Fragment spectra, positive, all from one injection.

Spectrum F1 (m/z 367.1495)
118.0628 5
144.0797 8 <C10H10N+>
145.0760 5 <C9H9N2+>
146.0596 42 <C9H8NO+>
156.0773 6
159.0933 5
170.0597 6 <C11H8NO+>
178.0503 6 <C9H8NO3+>
188.0706 100 <C11H10NO2+>
189.0753 13
205.0938 7
206.0436 8 <C10H8NO4+>
230.0807 49 <C13H12NO3+>
231.0841 8
247.1082 5 <C13H15N2O3+>
258.1125 4 <C15H16NO3+>
332.1106 6 <C17H18NO6+ (H2O + NH3 lost)>
350.1233 13 <C17H20NO7+ (NH3 lost)>
ID: Tentatively 1-beta-D-Glucopyranosyl-L-tryptophan, NC(Cc1cn(C2OC(CO)C(O)C(O)C2O)c2ccccc12)C(=O)O or a related isomer (C17H22N2O7, [M+H]+). Retention time: 0.5 min.
Possible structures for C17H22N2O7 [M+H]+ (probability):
- Tryptophan 2-C-mannoside, NC(Cc1c(C2OC(CO)C(O)C(O)C2O)[nH]c2ccccc12)C(=O)O (29%)
- 1-beta-D-Glucopyranosyl-L-tryptophan, NC(Cc1cn(C2OC(CO)C(O)C(O)C2O)c2ccccc12)C(=O)O (9%)
- NC(Cc1c[nH]c2ccccc12)C(=O)OC1C(O)OC(CO)C(O)C1O (4%)
- none of these (58%)

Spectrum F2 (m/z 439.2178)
67.0557 7
69.0337 4 <C4H5O+>
71.0494 4 <C4H7O+>
83.0881 4
85.0170 3
85.0301 6
97.0292 8 <C5H5O2+>
109.1007 100 <C8H13+>
110.1037 16
111.1172 5 <C8H15+>
115.0392 9 <C5H7O3+>
127.0383 4
127.1121 30 <C8H15O+>
133.0483 8 <C5H9O4+>
145.0506 7
241.0728 6
295.0609 7
323.0533 6
ID: Ion C19H35O11+, likely [M+H]+ of C19H34O11; structure open. Class: Fatty Acyls. Retention time: 2.9 min.

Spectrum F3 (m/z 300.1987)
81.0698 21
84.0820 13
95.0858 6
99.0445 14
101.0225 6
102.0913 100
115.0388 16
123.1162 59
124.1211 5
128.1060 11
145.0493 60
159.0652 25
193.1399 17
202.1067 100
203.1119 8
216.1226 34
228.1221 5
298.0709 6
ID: Probably not a sample metabolite as such: magnesium adduct ion, MgC12H31NO4Na+. Retention time: 3.0 min.

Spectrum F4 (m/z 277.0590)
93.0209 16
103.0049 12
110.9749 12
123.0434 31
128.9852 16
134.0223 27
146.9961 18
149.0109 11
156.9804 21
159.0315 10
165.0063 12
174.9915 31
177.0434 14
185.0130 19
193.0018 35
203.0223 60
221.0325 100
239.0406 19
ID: Likely metal adduct ion. Retention time: 1.5 min.

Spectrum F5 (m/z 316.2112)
79.0546 2
81.0701 8 <C6H9+>
84.0780 4
95.0852 3
102.0912 100 <C5H12NO+>
103.0951 6
105.0338 4
115.0370 12
123.1166 27 <C9H15+>
128.1072 14 <C7H14NO+>
131.0012 5
135.0440 3
147.0404 3
149.0577 4
163.0363 5
167.0208 4
189.0088 4
316.2097 14 <precursor>
ID: Ion C16H30NO5+, likely [M+H]+ of C16H29NO5; structure open. Class: Fatty Acyls. Retention time: 2.3 min.
Possible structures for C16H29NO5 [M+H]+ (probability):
- COC(=O)CCC(=O)OCCN1C(C)(C)CC(O)CC1(C)C (21%)
- COC(=O)CCC(=O)OC1CC(C)(C)N(CCO)C(C)(C)C1 (in silico) (6%)
- none of these (73%)

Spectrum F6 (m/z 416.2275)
81.0705 5 <C6H9+>
102.0917 8 <C5H12NO+>
115.0381 9 <C5H7O3+>
123.1161 17 <C9H15+>
145.0497 19 <C6H9O4+>
159.0649 11 <C7H11O4+>
187.0363 4
202.1064 100 <C9H16NO4+>
203.1095 13
216.1223 42 <C10H18NO4+>
217.1241 5
249.0309 6
279.0674 6
295.0592 20
297.0762 10
323.0565 24
324.0571 5
416.2273 15 <precursor>
ID: Ion C20H34NO8+, likely [M+H]+ of C20H33NO8; structure open. Retention time: 3.0 min.
Possible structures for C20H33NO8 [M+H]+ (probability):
- COC(=O)CCC(=O)OC1CC(C)(C)N(CCOC(=O)CCC(=O)O)C(C)(C)C1 (in silico) (21%)
- none of these (79%)

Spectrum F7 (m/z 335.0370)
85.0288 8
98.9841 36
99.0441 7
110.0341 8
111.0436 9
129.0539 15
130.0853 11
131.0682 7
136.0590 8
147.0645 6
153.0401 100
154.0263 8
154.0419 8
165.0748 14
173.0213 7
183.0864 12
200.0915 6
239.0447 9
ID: Probably not a sample metabolite as such: magnesium adduct ion, MgC11H16O8Cl+. Retention time: 0.3 min.

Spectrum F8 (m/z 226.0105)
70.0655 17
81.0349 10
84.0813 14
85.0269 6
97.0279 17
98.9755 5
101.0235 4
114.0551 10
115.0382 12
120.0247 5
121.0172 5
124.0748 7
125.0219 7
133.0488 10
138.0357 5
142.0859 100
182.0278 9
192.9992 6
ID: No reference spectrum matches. Formula: undetermined. Low-mass fragments fit 115.0382 C5H7O3+, 114.0551 C5H8NO2+, 70.0655 C4H8N+. Often a marker: 70.0655 (proline immonium); isomers are possible. Retention time: 0.4 min.

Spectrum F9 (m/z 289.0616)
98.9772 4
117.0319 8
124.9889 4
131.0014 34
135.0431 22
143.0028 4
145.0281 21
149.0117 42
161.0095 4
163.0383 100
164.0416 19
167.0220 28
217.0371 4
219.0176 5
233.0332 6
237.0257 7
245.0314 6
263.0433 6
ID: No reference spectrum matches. Formula: undetermined. Retention time: 2.0 min.

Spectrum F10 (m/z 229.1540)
70.0661 18
96.0806 6 <C6H10N+>
114.0540 11 <C5H8NO2+>
114.0905 5 <C6H12NO+>
120.0260 3
124.0758 5 <C7H10NO+>
129.0309 4
131.0183 6
131.0540 3
133.0350 2
142.0856 100 <C7H12NO2+ (C4H9NO lost)>
143.0891 6
149.0287 4
149.0657 5
170.0789 3
182.0256 5
203.0752 3
229.1540 74 <precursor>
ID: Tentatively Tmap, CC(C(=O)N1CCCC1C(=O)[O-])[N+](C)(C)C (C11H21N2O3, [M]+). A better scan would help confirm this. Retention time: 0.4 min.
Possible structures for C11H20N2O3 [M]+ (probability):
- Tmap, CC(C(=O)N1CCCC1C(=O)[O-])[N+](C)(C)C (60%)
- none of these (40%)

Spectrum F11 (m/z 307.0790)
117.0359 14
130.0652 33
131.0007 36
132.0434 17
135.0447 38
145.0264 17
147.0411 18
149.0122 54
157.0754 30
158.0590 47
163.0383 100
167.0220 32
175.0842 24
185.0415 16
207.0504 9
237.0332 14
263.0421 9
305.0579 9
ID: Probably not a sample metabolite as such: calcium adduct ion, CaC13H19N2O2S+. Retention time: 2.2 min.

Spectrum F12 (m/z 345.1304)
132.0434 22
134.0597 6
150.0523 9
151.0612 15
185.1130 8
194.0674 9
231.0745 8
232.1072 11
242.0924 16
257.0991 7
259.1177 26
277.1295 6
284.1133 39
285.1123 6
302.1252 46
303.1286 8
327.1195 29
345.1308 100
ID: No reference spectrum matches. Formula: undetermined. Neutral losses: H2O to 327.1195, HNCO to 302.1252. Retention time: 1.0 min.

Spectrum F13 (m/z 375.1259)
131.0006 2
135.0419 2 <C6H8NaO2+>
145.0282 3 <C9H5O2+>
149.0141 3
159.1022 4 <C8H15O3+>
163.0392 5 <C9H7O3+>
168.9810 2
177.0526 5
195.0524 4
199.0206 3 <C6H8NaO6+>
199.0928 14 <C8H16NaO4+>
200.0982 2
201.0047 3
241.1041 4 <C10H18NaO5+>
303.0742 3
321.0869 2
329.1230 2
375.1259 100 <precursor>
ID: Ion C14H24NaO10+, likely [M+Na]+ of C14H24O10; structure open. Retention time: 2.6 min.

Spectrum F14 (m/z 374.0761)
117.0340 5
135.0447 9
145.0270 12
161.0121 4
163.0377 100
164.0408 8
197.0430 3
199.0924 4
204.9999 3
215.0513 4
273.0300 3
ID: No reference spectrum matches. Tentative formulas, best first: C15H15F3N3O3S+ (score 0.69, explains 100%). If right, neutral C15H14F3N3O3S, [M+H]+. Retention time: 2.1 min.

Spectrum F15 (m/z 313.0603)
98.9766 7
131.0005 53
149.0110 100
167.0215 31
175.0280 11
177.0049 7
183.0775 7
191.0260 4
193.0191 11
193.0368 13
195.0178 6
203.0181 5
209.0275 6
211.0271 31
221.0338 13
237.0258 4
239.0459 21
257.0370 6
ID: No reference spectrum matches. Tentative formulas, best first: C11H13N4O5S+ (score 0.23, explains 90%). Retention time: 0.9 min.

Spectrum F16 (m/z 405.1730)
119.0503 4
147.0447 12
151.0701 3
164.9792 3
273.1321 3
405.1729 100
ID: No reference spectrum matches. Tentative formulas, best first: C20H26FN4O2S+ (score 0.77, explains 100%). If right, neutral C20H25FN4O2S, [M+H]+. Under C20H26FN4O2S+: peaks explained: 151.0701 C5H12FN2S+, 147.0447 C9H7O2+, 119.0503 C5H8FO2+. Retention time: 2.7 min.

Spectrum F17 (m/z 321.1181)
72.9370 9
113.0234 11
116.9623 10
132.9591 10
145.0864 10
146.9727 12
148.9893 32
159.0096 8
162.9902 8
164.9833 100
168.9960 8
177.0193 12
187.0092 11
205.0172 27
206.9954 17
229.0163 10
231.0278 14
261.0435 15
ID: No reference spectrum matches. Formula: undetermined. Neutral losses: C6H8O6 to 145.0864. Low-mass fragments fit 113.0234 C5H5O3+. Retention time: 1.2 min.

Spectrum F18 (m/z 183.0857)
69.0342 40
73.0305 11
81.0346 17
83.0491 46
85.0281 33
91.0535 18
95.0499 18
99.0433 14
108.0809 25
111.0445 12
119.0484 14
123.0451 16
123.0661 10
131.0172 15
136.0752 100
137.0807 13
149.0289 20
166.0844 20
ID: Tentatively Mannitol, OCC(O)C(O)C(O)C(O)CO or a related isomer (C6H14O6, [M+H]+). Retention time: 0.3 min.

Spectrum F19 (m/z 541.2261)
123.0804 1 <C8H11O+>
147.1160 2 <C11H15+>
149.0963 1 <C10H13O+>
189.1261 1 <C13H17O+>
194.0412 1
207.1353 1 <C11H20NaO2+>
231.0160 1
275.0786 1
279.0970 1
288.1011 1
291.0359 1
309.0474 2
317.0880 1
323.0908 1
333.0761 1 <C11H18NaO10+>
335.0955 3
409.1819 1 <C19H30NaO8+>
541.2256 100 <precursor>
ID: Ion C24H38NaO12+, likely [M+Na]+ of C24H38O12; structure open. A better scan would help confirm this. Retention time: 2.9 min.
Possible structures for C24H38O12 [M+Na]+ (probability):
- CC(=O)C=CC12OC1(C)CC(OC1OC(COC3OCC(O)(CO)C3O)C(O)C(O)C1O)CC2(C)C (15%)
- none of these (85%)

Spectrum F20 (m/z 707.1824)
295.0598 14 <C17H11O5+>
296.0630 3
297.0745 2
323.0547 100 <C18H11O6+>
324.0581 20
325.0605 3
ID: Ion formula probably C32H35O18+. Retention time: 2.9 min.

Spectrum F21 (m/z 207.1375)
91.0528 20 <C7H7+>
93.0705 15 <C7H9+>
95.0854 100 <C7H11+>
98.0204 21
103.0538 59 <C8H7+>
104.0605 18 <C8H8+•>
105.0694 44 <C8H9+>
107.0254 90
107.0845 17 <C8H11+>
108.0333 31
116.0291 31
119.0850 24 <C9H11+ (C4H8O2 lost)>
121.0634 16 <C8H9O+ (C5H10O lost)>
123.0797 20 <C8H11O+ (C5H8O lost)>
133.1002 16 <C10H13+ (C3H6O2 lost)>
149.0956 57 <C10H13O+ (C3H6O lost)>
177.0204 24
195.0324 35
ID: Ion C13H19O2+, likely [M+H]+ of C13H18O2; structure open. Retention time: 2.7 min.
Possible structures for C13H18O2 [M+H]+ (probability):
- 4-Oxo-b-ionone, CC(=O)C=CC1=C(C)C(=O)CCC1(C)C (6%)
- 3,5,5-trimethyl-4-[(E)-3-oxobut-1-enyl]cyclohex-3-en-1-one, CC(=O)C=CC1=C(C)CC(=O)CC1(C)C (4%)
- none of these (90%)

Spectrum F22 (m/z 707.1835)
251.0693 2
269.0799 8 <C16H13O4+>
295.0593 100 <C17H11O5+>
296.0636 17
297.0666 2
313.0704 13 <C17H13O6+>
ID: Tentatively O=C(OC1CC(O)(C(=O)O)CC(O)C1O)C1=Cc2cc(O)c(O)cc2C(c2ccc(O)c(O)c2)C1C(=O)OC1CC(O)(C(=O)O)CC(O)C1O (C32H34O18, [M+H]+). Class: Aryltetralin lignans. Retention time: 2.3 min.
Possible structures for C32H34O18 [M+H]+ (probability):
- O=C(OC1CC(O)(C(=O)O)CC(O)C1O)C1=Cc2cc(O)c(O)cc2C(c2ccc(O)c(O)c2)C1C(=O)OC1CC(O)(C(=O)O)CC(O)C1O (51%)
- O=C(C=Cc1cc(O)c2c(c1)C(c1ccc(O)c(O)c1)C(C(=O)OC1CC(O)(C(=O)O)CC(O)C1O)O2)OC1CC(O)(C(=O)O)CC(O)C1O (4%)
- O=C(C=Cc1ccc(O)c2c1C(C(=O)OC1CC(O)(C(=O)O)CC(O)C1O)C(c1ccc(O)c(O)c1)O2)OC1CC(O)(C(=O)O)CC(O)C1O (4%)
- O=C(C=Cc1cc(O)c2c(c1)C(C(=O)OC1CC(O)(C(=O)O)CC(O)C1O)C(c1ccc(O)c(O)c1)O2)OC1CC(O)(C(=O)O)CC(O)C1O (3%)
- none of these (38%)

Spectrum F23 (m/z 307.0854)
95.0606 13 <C5H7N2+>
96.0652 18
108.0448 11 <C6H6NO+>
120.0435 51 <C7H6NO+>
122.0698 20 <C6H8N3+>
123.0788 75
124.0861 100 <C6H10N3+>
136.0385 32 <C7H6NO2+>
147.0445 36 <C9H7O2+>
148.0492 39 <C7H6N3O+>
184.0063 42 <C7H6NO3S+>
186.0313 14 <C6H8N3O2S+>
204.0432 59 <C6H10N3O3S+>
213.1138 12 <C12H13N4+ (CH2O3S lost)>
241.1079 46 <C13H13N4O+ (H2O2S lost)>
242.1159 10
305.0889 11
307.0862 52 <precursor>
ID: [M+H]+ of C13H14N4O3S, probably Cc1cc(C)nc(NS(=O)(=O)c2ccc(NC=O)cc2)n1. Retention time: 2.6 min.
Possible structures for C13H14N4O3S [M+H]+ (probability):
- Cc1cc(C)nc(NS(=O)(=O)c2ccc(NC=O)cc2)n1 (71%)
- none of these (29%)

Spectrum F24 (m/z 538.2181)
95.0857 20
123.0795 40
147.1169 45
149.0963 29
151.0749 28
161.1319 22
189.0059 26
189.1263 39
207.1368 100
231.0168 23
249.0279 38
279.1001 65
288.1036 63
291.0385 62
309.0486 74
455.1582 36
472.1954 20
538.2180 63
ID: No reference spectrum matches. Formula: undetermined. Low-mass fragments fit 161.1319 C12H17+, 149.0963 C10H13O+, 147.1169 C11H15+, 95.0857 C7H11+. Retention time: 2.8 min.

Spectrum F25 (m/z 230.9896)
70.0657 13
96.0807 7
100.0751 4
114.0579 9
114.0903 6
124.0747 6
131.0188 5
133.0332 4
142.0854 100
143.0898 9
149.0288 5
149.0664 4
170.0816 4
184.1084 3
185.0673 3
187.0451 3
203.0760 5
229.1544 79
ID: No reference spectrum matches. Formula: undetermined. Retention time: 0.3 min.

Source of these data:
Source given for the study: food metagenome
Acquired on: maXis
Material: supernatant from fermenting juice
Time: day 12 of fermentation
Method: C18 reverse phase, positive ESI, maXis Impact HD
Latitude and longitude as deposited: 33.07 N, 116.59 W
Strain: apple variety Fuji
Extract: methanol
Title: GFOP - Food - Plate1-26;28
Accession: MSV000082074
